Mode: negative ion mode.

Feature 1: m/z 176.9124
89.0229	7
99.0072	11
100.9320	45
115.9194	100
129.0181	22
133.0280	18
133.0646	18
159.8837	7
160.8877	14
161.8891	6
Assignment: Reads as inorganic or metal-containing ion. Eluted at 1310 s. Collision energy 21.5.

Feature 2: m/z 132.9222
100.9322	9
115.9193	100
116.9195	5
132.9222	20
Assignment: Reads as inorganic or metal-containing ion. A better scan would help confirm this. Eluted at 1311 s. Collision energy 21.5.

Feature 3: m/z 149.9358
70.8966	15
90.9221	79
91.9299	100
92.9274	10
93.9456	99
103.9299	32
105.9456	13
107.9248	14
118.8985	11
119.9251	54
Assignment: Reads as inorganic or metal-containing ion. Eluted at 1311 s. Collision energy 21.5.

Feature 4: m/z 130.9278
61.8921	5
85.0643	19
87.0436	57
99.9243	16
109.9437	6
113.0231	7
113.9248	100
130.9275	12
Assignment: Reads as inorganic or metal-containing ion. The spectrum may be mixed. Eluted at 1311 s. Collision energy 21.5.

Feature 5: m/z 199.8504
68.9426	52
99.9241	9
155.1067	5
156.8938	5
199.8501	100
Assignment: Reads as inorganic or metal-containing ion. Eluted at 1311 s. Collision energy 21.5.

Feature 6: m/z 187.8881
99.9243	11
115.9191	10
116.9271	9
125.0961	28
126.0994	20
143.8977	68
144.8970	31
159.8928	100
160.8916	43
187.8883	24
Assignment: Reads as inorganic or metal-containing ion. Eluted at 1312 s. Collision energy 21.5.

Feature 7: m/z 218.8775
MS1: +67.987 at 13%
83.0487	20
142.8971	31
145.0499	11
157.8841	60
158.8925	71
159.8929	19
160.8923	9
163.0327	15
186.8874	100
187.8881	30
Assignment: Reads as inorganic or metal-containing ion. Eluted at 1312 s. Collision energy 21.5.

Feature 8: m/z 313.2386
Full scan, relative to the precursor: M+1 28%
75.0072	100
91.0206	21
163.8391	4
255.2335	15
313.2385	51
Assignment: Ion C18H33O4-, likely [M-H]- of C18H34O4; structure open. Much of the strong signal is not assigned to this ion. Eluted at 1313 s. Collision energy 21.5.

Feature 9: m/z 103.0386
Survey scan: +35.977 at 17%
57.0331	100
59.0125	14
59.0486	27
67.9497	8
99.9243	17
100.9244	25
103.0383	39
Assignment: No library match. No formula scored well. Mass differences fit CO2 to 59.0486, CH2O2 to 57.0331. Eluted at 1313 s. Collision energy 21.5.

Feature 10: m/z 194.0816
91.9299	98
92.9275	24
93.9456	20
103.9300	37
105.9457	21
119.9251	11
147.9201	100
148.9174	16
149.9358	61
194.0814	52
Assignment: Reads as inorganic or metal-containing ion. The spectrum may be mixed. Eluted at 1315 s. Collision energy 21.5.

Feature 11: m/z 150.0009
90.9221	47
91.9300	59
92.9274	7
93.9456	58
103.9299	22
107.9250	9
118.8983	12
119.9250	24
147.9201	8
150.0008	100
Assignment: Reads as inorganic or metal-containing ion. The spectrum may be mixed. Eluted at 1315 s. Collision energy 21.5.

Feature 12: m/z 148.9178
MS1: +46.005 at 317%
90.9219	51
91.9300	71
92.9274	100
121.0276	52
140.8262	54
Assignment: Reads as inorganic or metal-containing ion. Eluted at 1315 s. Collision energy 21.5.

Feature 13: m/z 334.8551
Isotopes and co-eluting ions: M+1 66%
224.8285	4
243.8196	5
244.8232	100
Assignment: Reads as inorganic or metal-containing ion. Eluted at 1315 s. Collision energy 21.5.

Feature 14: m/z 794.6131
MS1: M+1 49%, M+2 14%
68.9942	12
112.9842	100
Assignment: The ion is C44H85NNaO9-. Another ion of the same compound would help confirm this. Eluted at 1315 s. Collision energy 21.5.

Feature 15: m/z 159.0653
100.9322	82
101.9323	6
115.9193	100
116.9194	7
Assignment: Reads as inorganic or metal-containing ion. The spectrum may be mixed. Eluted at 1316 s. Collision energy 21.5.

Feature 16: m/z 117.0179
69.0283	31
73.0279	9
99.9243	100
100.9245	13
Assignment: Reads as inorganic or metal-containing ion. A better scan would help confirm this. The spectrum may be mixed. Eluted at 1316 s. Collision energy 21.5.

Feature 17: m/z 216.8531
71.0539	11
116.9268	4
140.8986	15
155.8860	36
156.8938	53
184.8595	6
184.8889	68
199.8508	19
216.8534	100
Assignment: Reads as inorganic or metal-containing ion. The spectrum may be mixed. Eluted at 1316 s. Collision energy 21.5.

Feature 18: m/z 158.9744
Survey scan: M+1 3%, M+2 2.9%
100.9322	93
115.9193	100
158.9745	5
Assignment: Reads as inorganic or metal-containing ion. Eluted at 1317 s. Collision energy 21.5.

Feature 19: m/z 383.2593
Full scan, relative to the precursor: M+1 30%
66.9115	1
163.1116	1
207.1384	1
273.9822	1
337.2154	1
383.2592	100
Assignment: Best ion formula, uncertain: C25H35O3-. Eluted at 1317 s. Collision energy 21.5.

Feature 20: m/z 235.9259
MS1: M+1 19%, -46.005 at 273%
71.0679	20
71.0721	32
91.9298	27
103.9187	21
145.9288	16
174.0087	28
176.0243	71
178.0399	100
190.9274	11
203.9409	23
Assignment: Reads as inorganic or metal-containing ion. A better scan would help confirm this. Eluted at 1318 s. Collision energy 21.5.

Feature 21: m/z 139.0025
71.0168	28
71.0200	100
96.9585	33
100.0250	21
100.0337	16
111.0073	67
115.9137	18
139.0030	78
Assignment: Reads as inorganic or metal-containing ion. A better scan would help confirm this. Eluted at 1318 s. Collision energy 21.5.

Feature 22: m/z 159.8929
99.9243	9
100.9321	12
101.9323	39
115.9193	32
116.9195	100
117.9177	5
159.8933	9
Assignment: Reads as inorganic or metal-containing ion. The spectrum may be mixed. Eluted at 1318 s. Collision energy 21.5.

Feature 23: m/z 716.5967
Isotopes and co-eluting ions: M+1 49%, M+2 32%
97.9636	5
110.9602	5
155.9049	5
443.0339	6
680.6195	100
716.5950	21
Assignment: Probably Cer 42:1;O4, C42H83NO5, as [M+Cl]-. Another ion of the same compound would help confirm this. Eluted at 1318 s. Collision energy 21.5.
Fragment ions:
- 680.6195 C42H82NO5- (HCl lost)
- 716.5950 C42H83ClNO5- precursor

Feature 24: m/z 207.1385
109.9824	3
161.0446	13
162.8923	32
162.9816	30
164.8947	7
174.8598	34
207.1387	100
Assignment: Reads as inorganic or metal-containing ion. The spectrum may be mixed. Eluted at 1318 s. Collision energy 21.5.

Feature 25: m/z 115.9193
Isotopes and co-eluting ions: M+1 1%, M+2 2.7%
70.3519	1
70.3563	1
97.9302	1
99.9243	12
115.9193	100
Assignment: Reads as inorganic or metal-containing ion. A better scan would help confirm this. Eluted at 1319 s. Collision energy 21.5.

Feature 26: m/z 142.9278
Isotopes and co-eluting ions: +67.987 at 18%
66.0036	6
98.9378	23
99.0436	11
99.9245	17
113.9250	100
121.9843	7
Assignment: Reads as inorganic or metal-containing ion. Eluted at 1319 s. Collision energy 21.5.

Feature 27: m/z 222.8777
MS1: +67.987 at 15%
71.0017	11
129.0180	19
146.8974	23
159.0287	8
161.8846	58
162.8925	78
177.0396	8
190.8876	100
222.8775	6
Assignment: Reads as inorganic or metal-containing ion. Eluted at 1319 s. Collision energy 21.5.

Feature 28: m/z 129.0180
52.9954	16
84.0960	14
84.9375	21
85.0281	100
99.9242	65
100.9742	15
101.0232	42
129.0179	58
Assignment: Reads as inorganic or metal-containing ion. The spectrum may be mixed. Eluted at 1319 s. Collision energy 21.5.

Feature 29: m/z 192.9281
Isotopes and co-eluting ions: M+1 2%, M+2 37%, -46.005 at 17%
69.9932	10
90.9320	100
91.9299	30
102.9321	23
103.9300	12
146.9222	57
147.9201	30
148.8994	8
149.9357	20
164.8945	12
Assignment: Reads as inorganic or metal-containing ion. Eluted at 1320 s. Collision energy 21.5.

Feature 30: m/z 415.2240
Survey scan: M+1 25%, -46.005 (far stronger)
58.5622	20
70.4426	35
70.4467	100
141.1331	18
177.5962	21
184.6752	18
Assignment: Best ion formula, uncertain: C23H31N2O5-. Another ion of the same compound would help confirm this. Much of the strong signal is not assigned to this ion. Eluted at 1321 s. Collision energy 21.5.

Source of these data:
Organism or sample type: Solanum lycopersicum
MS platform: Thermo Q Exactive Plus Orbitrap
Preparation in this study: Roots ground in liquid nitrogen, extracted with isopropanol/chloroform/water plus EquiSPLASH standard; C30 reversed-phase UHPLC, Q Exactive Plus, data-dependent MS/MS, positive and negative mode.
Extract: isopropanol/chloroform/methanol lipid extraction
Material: roots
Treatment: control (no waterlogging)
Strain: Moneymaker
Method: C30 reversed phase, negative mode
Title: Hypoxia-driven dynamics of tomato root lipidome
